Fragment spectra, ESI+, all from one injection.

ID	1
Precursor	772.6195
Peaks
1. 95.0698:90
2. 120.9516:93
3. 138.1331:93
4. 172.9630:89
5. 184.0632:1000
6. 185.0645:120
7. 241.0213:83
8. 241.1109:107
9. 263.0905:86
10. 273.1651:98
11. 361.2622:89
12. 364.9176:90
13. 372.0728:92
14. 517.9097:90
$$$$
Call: Tentative composition C44H87NO7P+. A better scan would help confirm this. It comes off at 461 s.

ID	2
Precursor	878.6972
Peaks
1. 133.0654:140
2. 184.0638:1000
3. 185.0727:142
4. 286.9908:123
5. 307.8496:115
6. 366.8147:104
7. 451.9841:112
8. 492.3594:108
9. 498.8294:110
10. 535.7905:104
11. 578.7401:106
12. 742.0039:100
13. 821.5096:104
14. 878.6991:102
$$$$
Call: Tentatively the lipid PC O-44:5 (C52H96NO7P, [M+H]+). A better scan would help confirm this. It comes off at 480 s.

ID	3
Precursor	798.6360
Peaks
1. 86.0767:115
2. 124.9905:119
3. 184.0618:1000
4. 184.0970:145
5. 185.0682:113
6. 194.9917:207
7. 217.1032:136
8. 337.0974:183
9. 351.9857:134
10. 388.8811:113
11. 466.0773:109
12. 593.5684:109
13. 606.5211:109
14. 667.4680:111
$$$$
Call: Tentative composition C46H89NO7P+. A better scan would help confirm this. It comes off at 498 s.

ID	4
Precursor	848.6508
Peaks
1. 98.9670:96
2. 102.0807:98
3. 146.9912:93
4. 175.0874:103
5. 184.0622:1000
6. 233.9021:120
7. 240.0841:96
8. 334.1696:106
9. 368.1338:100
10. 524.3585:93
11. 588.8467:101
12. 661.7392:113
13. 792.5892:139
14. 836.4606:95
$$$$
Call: Tentative composition C50H91NO7P+. A better scan would help confirm this. It comes off at 551 s.

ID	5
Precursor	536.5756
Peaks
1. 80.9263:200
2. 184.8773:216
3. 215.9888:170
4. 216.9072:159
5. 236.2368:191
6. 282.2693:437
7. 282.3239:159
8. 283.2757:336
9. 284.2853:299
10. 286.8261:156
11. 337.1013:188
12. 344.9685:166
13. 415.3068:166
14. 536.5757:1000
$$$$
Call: Tentative composition C36H74NO+. A better scan would help confirm this. Some main peaks are unassigned, so the spectrum may be mixed. It comes off at 571 s.

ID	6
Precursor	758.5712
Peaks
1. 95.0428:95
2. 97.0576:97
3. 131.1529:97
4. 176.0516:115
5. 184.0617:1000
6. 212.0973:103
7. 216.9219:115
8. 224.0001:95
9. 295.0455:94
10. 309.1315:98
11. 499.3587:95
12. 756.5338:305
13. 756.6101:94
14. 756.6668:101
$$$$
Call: Tentatively the lipid PC 34:2 (C42H80NO8P, [M+H]+). A better scan would help confirm this. It comes off at 588 s.

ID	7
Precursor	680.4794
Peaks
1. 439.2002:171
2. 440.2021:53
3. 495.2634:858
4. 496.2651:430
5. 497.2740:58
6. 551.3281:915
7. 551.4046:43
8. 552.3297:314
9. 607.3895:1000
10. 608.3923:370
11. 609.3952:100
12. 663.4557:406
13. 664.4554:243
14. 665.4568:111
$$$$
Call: Peaks explained: 607.3895 C38H56O4P+, 551.3281 C34H48O4P+. Likely Tris(2,4-di-tert-butylphenyl)phosphate, CC(C)(C)c1ccc(OP(=O)(Oc2ccc(C(C)(C)C)cc2C(C)(C)C)Oc2ccc(C(C)(C)C)cc2C(C)(C)C)c(C(C)(C)C)c1 (C42H63O4P, [M+NH4]+). Class: Organic phosphoric acids and derivatives. It comes off at 589 s.
Chance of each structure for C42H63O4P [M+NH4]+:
Tris(2,4-di-tert-butylphenyl)phosphate, CC(C)(C)c1ccc(OP(=O)(Oc2ccc(C(C)(C)C)cc2C(C)(C)C)Oc2ccc(C(C)(C)C)cc2C(C)(C)C)c(C(C)(C)C)c1, p=79%
not listed, p=21%

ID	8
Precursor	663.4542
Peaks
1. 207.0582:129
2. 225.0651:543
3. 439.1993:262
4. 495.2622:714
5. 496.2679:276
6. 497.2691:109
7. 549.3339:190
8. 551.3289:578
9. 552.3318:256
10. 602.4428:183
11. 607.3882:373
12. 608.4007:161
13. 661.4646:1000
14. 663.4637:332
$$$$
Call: Composition C42H64O4P+; not identified further. It comes off at 589 s.

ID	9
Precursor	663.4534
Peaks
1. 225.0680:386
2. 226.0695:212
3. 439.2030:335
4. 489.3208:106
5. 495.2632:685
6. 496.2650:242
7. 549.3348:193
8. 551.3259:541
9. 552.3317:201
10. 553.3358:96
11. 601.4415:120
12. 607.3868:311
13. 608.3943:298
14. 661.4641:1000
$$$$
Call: Composition C42H64O4P+; not identified further. It comes off at 590 s.

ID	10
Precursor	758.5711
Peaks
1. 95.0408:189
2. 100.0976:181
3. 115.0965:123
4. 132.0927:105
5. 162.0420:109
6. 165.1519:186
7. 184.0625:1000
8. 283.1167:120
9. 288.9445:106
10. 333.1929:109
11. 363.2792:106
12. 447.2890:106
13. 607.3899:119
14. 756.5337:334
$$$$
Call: Tentative composition C42H81NO8P+. A better scan would help confirm this. Some main peaks are unassigned, so the spectrum may be mixed. It comes off at 591 s.

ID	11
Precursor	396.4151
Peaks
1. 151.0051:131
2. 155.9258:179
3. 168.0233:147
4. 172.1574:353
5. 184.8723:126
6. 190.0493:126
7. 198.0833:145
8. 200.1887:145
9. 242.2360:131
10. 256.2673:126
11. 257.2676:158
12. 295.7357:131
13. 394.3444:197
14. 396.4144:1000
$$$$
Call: No confident match or formula. It comes off at 592 s.

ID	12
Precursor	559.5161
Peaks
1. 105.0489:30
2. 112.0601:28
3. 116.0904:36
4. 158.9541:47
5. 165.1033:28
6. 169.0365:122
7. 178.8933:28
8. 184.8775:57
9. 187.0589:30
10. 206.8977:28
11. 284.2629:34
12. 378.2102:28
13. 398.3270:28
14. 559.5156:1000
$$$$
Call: Tentative composition C34H68N2NaO2+. Another ion of the same compound would help confirm this. It comes off at 620 s.

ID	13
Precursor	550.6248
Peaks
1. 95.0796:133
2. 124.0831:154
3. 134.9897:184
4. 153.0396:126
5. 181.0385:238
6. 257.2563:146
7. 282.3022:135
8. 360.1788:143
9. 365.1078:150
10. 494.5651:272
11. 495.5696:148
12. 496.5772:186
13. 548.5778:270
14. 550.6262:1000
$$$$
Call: Tentative composition C38H80N+. A better scan would help confirm this. Some main peaks are unassigned, so the spectrum may be mixed. It comes off at 653 s.

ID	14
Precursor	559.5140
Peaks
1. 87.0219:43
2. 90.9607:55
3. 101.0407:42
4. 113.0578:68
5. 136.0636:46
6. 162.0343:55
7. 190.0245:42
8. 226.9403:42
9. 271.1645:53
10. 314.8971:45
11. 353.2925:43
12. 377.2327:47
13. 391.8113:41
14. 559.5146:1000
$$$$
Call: Tentative composition C34H68N2NaO2+. Another ion of the same compound would help confirm this. It comes off at 667 s.

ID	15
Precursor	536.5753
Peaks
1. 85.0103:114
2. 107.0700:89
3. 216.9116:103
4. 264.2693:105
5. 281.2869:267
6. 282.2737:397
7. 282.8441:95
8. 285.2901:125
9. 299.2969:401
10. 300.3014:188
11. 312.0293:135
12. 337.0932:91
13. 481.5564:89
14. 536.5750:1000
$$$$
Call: Tentative composition C36H74NO+. A better scan would help confirm this. Some main peaks are unassigned, so the spectrum may be mixed. It comes off at 674 s.

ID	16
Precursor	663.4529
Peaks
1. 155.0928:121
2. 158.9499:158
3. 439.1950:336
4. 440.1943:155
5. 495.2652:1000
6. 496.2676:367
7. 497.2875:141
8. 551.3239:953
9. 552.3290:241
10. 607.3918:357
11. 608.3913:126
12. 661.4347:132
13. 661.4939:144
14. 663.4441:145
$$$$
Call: Tentatively Tris(2,4-di-tert-butylphenyl)phosphate, CC(C)(C)c1ccc(OP(=O)(Oc2ccc(C(C)(C)C)cc2C(C)(C)C)Oc2ccc(C(C)(C)C)cc2C(C)(C)C)c(C(C)(C)C)c1 or a related isomer (C42H63O4P, [M+H]+). It comes off at 685 s.

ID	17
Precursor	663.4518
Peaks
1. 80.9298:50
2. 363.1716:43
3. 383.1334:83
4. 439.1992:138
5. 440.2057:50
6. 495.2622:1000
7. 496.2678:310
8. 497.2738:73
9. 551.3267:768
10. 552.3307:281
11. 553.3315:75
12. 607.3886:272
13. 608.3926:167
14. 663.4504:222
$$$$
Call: Likely Tris(2,4-di-tert-butylphenyl)phosphate, CC(C)(C)c1ccc(OP(=O)(Oc2ccc(C(C)(C)C)cc2C(C)(C)C)Oc2ccc(C(C)(C)C)cc2C(C)(C)C)c(C(C)(C)C)c1 (C42H63O4P, [M+H]+). It comes off at 688 s.
Chance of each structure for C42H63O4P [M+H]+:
Tris(2,4-di-tert-butylphenyl)phosphate, CC(C)(C)c1ccc(OP(=O)(Oc2ccc(C(C)(C)C)cc2C(C)(C)C)Oc2ccc(C(C)(C)C)cc2C(C)(C)C)c(C(C)(C)C)c1, p=81%
not listed, p=19%

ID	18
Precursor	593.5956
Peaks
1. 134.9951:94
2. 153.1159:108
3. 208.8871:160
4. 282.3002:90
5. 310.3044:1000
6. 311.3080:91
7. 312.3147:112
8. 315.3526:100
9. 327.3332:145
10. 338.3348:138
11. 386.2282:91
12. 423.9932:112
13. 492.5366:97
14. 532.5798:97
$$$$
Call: Likely formula C38H76N2O2 ([M+H]+, ion C38H77N2O2+). Some main peaks are unassigned, so the spectrum may be mixed. It comes off at 702 s.

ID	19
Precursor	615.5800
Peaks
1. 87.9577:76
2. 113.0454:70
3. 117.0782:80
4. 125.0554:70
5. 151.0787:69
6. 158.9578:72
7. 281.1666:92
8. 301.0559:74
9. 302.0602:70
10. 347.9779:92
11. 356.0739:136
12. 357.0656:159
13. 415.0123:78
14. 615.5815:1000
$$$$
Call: Tentative composition C38H76N2NaO2+. Another ion of the same compound would help confirm this. It comes off at 716 s.

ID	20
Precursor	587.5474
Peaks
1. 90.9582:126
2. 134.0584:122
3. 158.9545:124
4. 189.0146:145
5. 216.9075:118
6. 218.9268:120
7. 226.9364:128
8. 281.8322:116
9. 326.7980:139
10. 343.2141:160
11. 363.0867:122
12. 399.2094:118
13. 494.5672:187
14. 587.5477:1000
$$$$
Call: Tentative composition C36H72N2NaO2+. Another ion of the same compound would help confirm this. Some main peaks are unassigned, so the spectrum may be mixed. It comes off at 717 s.

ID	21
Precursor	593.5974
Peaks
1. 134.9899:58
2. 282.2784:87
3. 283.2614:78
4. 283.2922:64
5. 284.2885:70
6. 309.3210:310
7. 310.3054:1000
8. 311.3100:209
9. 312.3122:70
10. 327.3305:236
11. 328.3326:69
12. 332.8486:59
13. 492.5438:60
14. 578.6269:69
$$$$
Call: Main product ions: 283.2614 C18H35O2+, 282.2784 C18H36NO+. Likely formula C38H76N2O2 ([M+H]+, ion C38H77N2O2+). Some main peaks are unassigned, so the spectrum may be mixed. It comes off at 719 s.

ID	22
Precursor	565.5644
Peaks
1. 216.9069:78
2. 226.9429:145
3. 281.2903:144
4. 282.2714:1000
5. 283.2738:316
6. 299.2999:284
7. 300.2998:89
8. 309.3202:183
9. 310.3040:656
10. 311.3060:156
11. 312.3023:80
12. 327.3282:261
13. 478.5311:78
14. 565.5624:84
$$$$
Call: Tentative composition C36H73N2O2+. Some main peaks are unassigned, so the spectrum may be mixed. It comes off at 744 s.

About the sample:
Instrument: maXis
Study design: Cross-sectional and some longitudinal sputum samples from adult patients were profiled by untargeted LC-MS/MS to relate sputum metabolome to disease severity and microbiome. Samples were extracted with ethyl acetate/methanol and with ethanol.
Run type: blank
Method: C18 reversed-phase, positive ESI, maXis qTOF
Data set: Cross Sectional CF Sputum Samples
